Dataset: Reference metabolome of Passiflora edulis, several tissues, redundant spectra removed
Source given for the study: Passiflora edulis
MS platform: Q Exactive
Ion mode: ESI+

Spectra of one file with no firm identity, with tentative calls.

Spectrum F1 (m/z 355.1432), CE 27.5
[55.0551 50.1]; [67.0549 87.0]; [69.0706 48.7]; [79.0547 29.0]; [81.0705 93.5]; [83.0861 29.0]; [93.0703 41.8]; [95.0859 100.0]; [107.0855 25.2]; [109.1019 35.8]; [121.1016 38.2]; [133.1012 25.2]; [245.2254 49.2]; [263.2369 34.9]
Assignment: Fragments with one fitting formula: 133.1012 C10H13+, 121.1016 C9H13+, 109.1019 C8H13+, 107.0855 C8H11+, 95.0859 C7H11+, 93.0703 C7H9+, 83.0861 C6H11+, 81.0705 C6H9+, 79.0547 C6H7+.

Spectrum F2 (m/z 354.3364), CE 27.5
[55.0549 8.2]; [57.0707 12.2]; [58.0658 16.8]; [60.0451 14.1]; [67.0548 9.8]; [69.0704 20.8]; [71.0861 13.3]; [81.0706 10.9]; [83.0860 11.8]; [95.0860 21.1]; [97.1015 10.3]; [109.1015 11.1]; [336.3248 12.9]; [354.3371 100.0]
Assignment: C22H44NO2+; most likely C22H43NO2 as [M+H]+. No structure assigned.
Peak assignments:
  354.3371: C22H44NO2+ (precursor)
  109.1015: C8H13+
  97.1015: C7H13+
  95.0860: C7H11+
  83.0860: C6H11+
  81.0706: C6H9+
  71.0861: C5H11+
  69.0704: C5H9+
  67.0548: C5H7+
  60.0451: C2H6NO+
  58.0658: C3H8N+
  57.0707: C4H9+
  55.0549: C4H7+

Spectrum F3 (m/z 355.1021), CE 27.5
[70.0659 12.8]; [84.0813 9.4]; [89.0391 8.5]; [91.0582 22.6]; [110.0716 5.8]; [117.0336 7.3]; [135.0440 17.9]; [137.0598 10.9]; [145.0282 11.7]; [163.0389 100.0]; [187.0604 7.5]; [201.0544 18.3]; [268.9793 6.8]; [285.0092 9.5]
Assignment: Fragments with one fitting formula: 110.0716 C5H8N3+, 89.0391 C7H5+, 84.0813 C5H10N+.
